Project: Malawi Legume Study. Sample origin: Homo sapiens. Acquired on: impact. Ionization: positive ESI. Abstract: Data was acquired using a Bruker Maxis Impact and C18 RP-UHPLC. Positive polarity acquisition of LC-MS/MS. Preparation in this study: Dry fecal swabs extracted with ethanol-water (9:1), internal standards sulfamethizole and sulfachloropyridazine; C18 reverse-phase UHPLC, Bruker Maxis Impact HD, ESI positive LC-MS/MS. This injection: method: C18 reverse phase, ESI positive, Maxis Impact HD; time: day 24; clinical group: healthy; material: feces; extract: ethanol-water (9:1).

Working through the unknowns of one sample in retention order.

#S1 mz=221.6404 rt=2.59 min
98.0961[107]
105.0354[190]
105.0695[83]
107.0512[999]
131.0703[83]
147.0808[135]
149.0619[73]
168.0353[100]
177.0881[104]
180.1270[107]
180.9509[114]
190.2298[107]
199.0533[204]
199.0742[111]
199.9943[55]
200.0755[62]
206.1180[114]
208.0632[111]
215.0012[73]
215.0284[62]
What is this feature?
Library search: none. No confident formula.

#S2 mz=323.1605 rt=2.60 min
124.0743[169]
136.0760[270] = C8H10NO+ (C8H13NO4 lost)
164.0712[506] = C9H10NO2+ (C7H13NO3 lost)
182.0822[999] = C9H12NO3+ (C7H11NO2 lost)
183.0841[47]
323.1577[53] = C16H23N2O5+ precursor
Which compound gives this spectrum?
Tentative composition C16H23N2O5+. A better scan would help confirm this.

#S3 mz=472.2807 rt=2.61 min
112.1113[26] = C7H14N+
137.0588[78] = C8H9O2+
138.0633[21]
166.0862[23] = C9H12NO2+
199.0840[21]
206.1168[38] = C12H16NO2+
207.1152[23]
218.1151[21]
224.0848[21]
235.1429[61] = C13H19N2O2+
236.1310[273]
237.1288[27] = C17H17O+
261.1052[21]
272.0807[26]
276.2062[31] = C16H26N3O+ (C10H12O4 lost)
277.1914[53] = C16H25N2O2+ (C10H13NO3 lost)
278.2012[21]
306.2113[49]
307.2113[49]
311.0571[26]
320.7289[21]
324.2245[28]
349.6577[25]
377.9354[21]
455.2502[64]
456.2522[27]
470.2116[48]
472.2806[999] = C26H38N3O5+ precursor
What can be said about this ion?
Likely formula C26H37N3O5 ([M+H]+, ion C26H38N3O5+). Class: Phenols. A better scan would help confirm this.

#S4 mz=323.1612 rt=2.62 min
84.9577[56]
105.0331[54] = C7H5O+
108.0834[82]
113.8654[82]
124.0748[412] = C7H10NO+ (C9H13NO4 lost)
125.0778[51]
136.0763[410] = C8H10NO+ (C8H13NO4 lost)
137.0839[77]
164.0648[451]
165.0751[110] = C6H13O5+ (C10H10N2 lost)
168.1099[65]
182.0807[999] = C9H12NO3+ (C7H11NO2 lost)
183.0852[59]
196.9699[56]
197.1864[63]
205.0160[63]
220.9002[49]
223.8833[59]
235.0441[51]
257.0013[63]
276.9295[54]
278.1386[94] = C15H20NO4+ (CH3NO lost)
280.1693[108]
301.8909[54]
303.1665[96]
305.1055[84]
307.1057[54]
321.2422[82]
Annotation?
Likely formula C16H22N2O5 ([M+H]+, ion C16H23N2O5+).

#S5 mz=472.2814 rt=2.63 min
137.0593[109] = C8H9O2+
154.0897[12]
177.0562[13]
187.1134[13]
205.1326[14] = C12H17N2O+
206.0883[15]
206.1178[200] = C12H16NO2+
207.1224[35]
220.1329[17] = C13H18NO2+
235.1440[40] = C13H19N2O2+
236.1296[139] = C13H18NO3+
237.1344[13]
277.1870[41]
283.1902[13] = C16H27O4+ (C10H11N3O lost)
287.0949[16]
294.2176[26] = C16H28N3O2+ (C10H10O3 lost)
306.2177[70] = C17H28N3O2+ (C9H10O3 lost)
307.1965[41]
324.2267[22] = C17H30N3O3+ (C9H8O2 lost)
358.1318[13]
377.0128[12]
398.8416[12]
401.2109[15]
430.0374[13]
437.8877[16]
443.2187[13]
455.2498[17]
472.2818[999] = C26H38N3O5+ precursor
Identity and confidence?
Tentative composition C26H38N3O5+.
Candidates for C26H37N3O5 [M+H]+, with the chance of each: COc1cc(CCC(=O)NCCCN(CCCCN)C(=O)CCc2ccc(O)cc2)ccc1O (in silico), p=7% | COc1cc(CCC(=O)NCCCCNCCCNC(=O)CCc2ccc(O)cc2)ccc1O (in silico), p=3% | other, p=90%

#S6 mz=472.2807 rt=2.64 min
112.1107[17]
137.0612[77]
138.0638[27]
149.0601[25] = C9H9O2+
163.0600[15] = C6H11O5+
191.1477[19]
195.0168[15]
198.1032[15] = C12H12N3+
205.1336[22] = C12H17N2O+
206.1190[106] = C12H16NO2+
207.1213[15]
220.1280[19] = C8H18N3O4+
221.1340[17] = C17H17+
235.1419[67]
236.1277[134] = C13H18NO3+
237.1302[26]
276.2077[50] = C16H26N3O+ (C10H12O4 lost)
277.1900[19] = C16H25N2O2+ (C10H13NO3 lost)
294.2243[16]
296.0707[18]
306.2202[54]
307.1952[55]
324.2265[24] = C17H30N3O3+ (C9H8O2 lost)
374.0637[15]
401.2135[23]
455.2625[51]
457.1842[15]
472.2802[999] = C26H38N3O5+ precursor
Annotation?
Likely formula C26H37N3O5 ([M+H]+, ion C26H38N3O5+). Class: Phenols. A better scan would help confirm this.

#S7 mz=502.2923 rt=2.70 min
100.0745[38] = C5H10NO+
137.0586[265]
147.1198[44]
168.1205[35]
235.1449[49] = C13H19N2O2+
236.1288[438] = C13H18NO3+
237.1308[97]
249.9107[51]
285.1700[45] = C15H25O5+
306.2188[102] = C17H28N3O2+ (C10H12O4 lost)
307.1993[44]
324.2266[51] = C17H30N3O3+ (C10H10O3 lost)
326.6877[44]
353.9432[36]
360.9429[45]
373.6885[50]
388.9789[40]
401.0956[63]
403.0035[36]
411.9079[36]
413.4796[41]
414.0267[49]
457.0539[36]
485.2573[65]
486.2756[58]
499.2553[40]
500.2423[50]
502.2917[999] = C27H40N3O6+ precursor
Identity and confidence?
Tentative composition C27H40N3O6+. A better scan would help confirm this.

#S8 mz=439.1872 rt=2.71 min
132.0664[63] = C5H10NO3+
184.0707[56]
184.1435[195]
192.1152[66]
201.0547[552] = C12H9O3+
202.0511[82] = C11H8NO3+
221.9761[59]
244.0611[57] = C13H10NO4+ (C11H17NO2 lost)
245.9467[70]
251.0742[54]
256.0646[127]
291.0610[95] = C13H11N2O6+ (C11H16 lost)
296.1029[109]
298.1041[54]
315.1340[54] = C17H19N2O4+ (C7H8O2 lost)
323.0849[74]
326.0831[57] = C21H12NO3+ (C3H15NO3 lost)
350.1442[66]
356.0999[63]
364.2223[54]
369.0248[54]
389.1451[57]
410.0543[74]
411.9482[88]
421.3452[68]
422.1547[61]
423.1689[54]
439.1882[999] = C24H27N2O6+ precursor
What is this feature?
Tentative composition C24H27N2O6+. A better scan would help confirm this.

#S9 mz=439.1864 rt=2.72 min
147.0460[52]
150.0706[46]
189.0722[37]
195.1220[50] = C8H19O5+
201.0544[493] = C12H9O3+
202.0727[62] = C8H12NO5+
229.0508[66] = C13H9O4+
231.1048[41]
256.0562[55]
257.0591[63]
291.0614[44] = C13H11N2O6+ (C11H16 lost)
296.1124[52] = C14H18NO6+ (C10H9N lost)
297.9950[40]
298.1091[63] = C17H16NO4+ (C7H11NO2 lost)
315.1332[61] = C17H19N2O4+ (C7H8O2 lost)
318.1758[50]
323.0945[191]
324.0992[46]
347.6917[37]
365.1570[38]
374.2153[47]
396.1606[39]
411.4986[45]
422.1627[111] = C24H24NO6+ (NH3 lost)
423.1591[56]
429.8710[37]
437.2269[51]
439.1854[999] = C24H27N2O6+ precursor
Annotation?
Tentative composition C24H27N2O6+.

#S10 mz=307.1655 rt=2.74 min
110.1002[59]
120.0877[76]
122.0615[79]
126.0904[57] = C7H12NO+ (C9H11NO3 lost)
127.0914[61]
136.0755[496] = C8H10NO+ (C8H13NO3 lost)
137.0791[161]
138.0933[282]
139.0918[81]
152.0720[276] = C8H10NO2+ (C8H13NO2 lost)
164.0706[999] = C9H10NO2+ (C7H13NO2 lost)
165.0613[62]
170.0840[132]
182.0833[473]
195.0216[64]
237.0450[64]
237.1051[62]
249.1170[66]
253.1309[91]
255.0398[59]
262.1310[76]
268.1067[57]
269.0295[68]
282.9999[61]
289.1577[201]
290.1541[59]
305.1337[85]
307.1611[447]
What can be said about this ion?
Tentative composition C16H23N2O4+.

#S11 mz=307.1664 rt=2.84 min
105.0344[50] = C7H5O+
107.0389[58]
124.0745[187] = C7H10NO+ (C9H13NO3 lost)
126.0933[103]
129.0569[62]
130.1754[64]
136.0785[332]
138.0941[240]
147.0731[60]
152.0726[103]
153.0792[99]
164.0706[999] = C9H10NO2+ (C7H13NO2 lost)
165.0741[50]
170.0812[191] = C8H12NO3+ (C8H11NO lost)
180.1711[62]
182.0379[89]
182.0822[564] = C9H12NO3+ (C7H11NO lost)
220.0987[52] = C12H14NO3+ (C4H9NO lost)
221.1207[52]
222.1159[56]
223.0092[117]
248.1519[60]
262.0972[60]
266.0722[64]
289.1544[236] = C16H21N2O3+ (H2O lost)
291.1721[268]
293.0571[60]
294.1680[56]
Identity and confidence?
Tentative composition C16H23N2O4+.

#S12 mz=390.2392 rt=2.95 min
99.0443[124] = C5H7O2+
131.0768[114]
134.0987[90]
150.0609[100]
157.1094[96]
161.0612[93]
165.0716[158]
166.0860[93] = C9H12NO2+
170.0954[107] = C12H12N+
171.1073[114]
184.1325[145] = C10H18NO2+
187.1237[93] = C12H15N2+
213.0806[90]
215.0196[100]
230.0486[110]
230.1185[441] = C14H16NO2+ (C7H16N2O2 lost)
247.1443[999] = C14H19N2O2+ (C7H13NO2 lost)
248.0623[131]
263.0731[134]
265.1564[196] = C14H21N2O3+ (C7H11NO lost)
325.0571[110]
347.0158[107]
372.2359[110]
377.1696[110]
381.2075[165]
385.9514[124]
388.1371[103]
390.2364[424] = C21H32N3O4+ precursor
Annotation?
Tentative composition C21H32N3O4+.

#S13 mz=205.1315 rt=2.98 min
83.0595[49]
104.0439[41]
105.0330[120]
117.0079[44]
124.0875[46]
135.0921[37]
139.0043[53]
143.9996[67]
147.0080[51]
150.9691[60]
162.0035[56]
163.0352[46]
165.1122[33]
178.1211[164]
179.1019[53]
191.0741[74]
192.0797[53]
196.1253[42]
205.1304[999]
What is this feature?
Tentative composition C10H18N2NaO+. A better scan would help confirm this.

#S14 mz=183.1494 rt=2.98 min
83.0706[48]
97.9681[46]
102.0304[42]
123.0825[42]
141.9607[124]
156.1380[999] = C9H18NO+ (HCN lost)
157.1441[158]
159.9726[200]
161.0993[208]
162.0124[88]
179.1091[48]
183.1494[402] = C10H19N2O+ precursor
What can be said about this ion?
Likely formula C10H18N2O ([M+H]+, ion C10H19N2O+). A better scan would help confirm this.

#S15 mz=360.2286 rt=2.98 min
84.0875[57]
105.0314[48]
115.0466[88]
146.1014[55]
158.0234[66]
160.1076[79] = C6H14N3O2+
163.0485[106]
163.0730[95]
164.1155[66]
166.0844[147]
175.1214[81]
192.1038[54]
206.0813[107] = C11H12NO3+ (C9H18N2 lost)
206.1188[999] = C12H16NO2+ (C8H14N2O lost)
207.0310[52]
207.1216[149]
218.1142[279]
218.1349[161]
227.0656[52]
235.1448[482] = C13H19N2O2+ (C7H11NO lost)
236.1472[50]
253.0898[66]
291.1775[82]
319.1122[50]
333.0406[72]
339.2203[59]
341.0097[64]
360.2290[619] = C20H30N3O3+ precursor
Annotation?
Tentative composition C20H30N3O3+.
